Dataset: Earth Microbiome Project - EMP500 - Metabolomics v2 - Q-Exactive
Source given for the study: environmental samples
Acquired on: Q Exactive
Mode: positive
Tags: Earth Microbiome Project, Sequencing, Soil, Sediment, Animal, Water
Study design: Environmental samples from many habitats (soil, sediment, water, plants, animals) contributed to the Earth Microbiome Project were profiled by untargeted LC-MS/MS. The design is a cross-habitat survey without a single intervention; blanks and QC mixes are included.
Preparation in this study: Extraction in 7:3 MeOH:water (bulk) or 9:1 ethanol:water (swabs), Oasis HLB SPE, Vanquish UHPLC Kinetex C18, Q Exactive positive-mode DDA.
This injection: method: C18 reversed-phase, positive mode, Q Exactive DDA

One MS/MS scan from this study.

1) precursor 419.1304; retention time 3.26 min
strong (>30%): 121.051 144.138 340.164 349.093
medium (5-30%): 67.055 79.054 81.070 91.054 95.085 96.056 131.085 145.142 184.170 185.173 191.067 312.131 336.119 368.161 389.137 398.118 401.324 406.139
Small ions: 144.138 C8H18NO+, 131.085 C10H11+, 121.051 C5H5N4+, 96.056 C4H6N3+, 95.085 C7H11+, 91.054 C7H7+, 81.070 C6H9+, 79.054 C6H7+, 67.055 C5H7+.
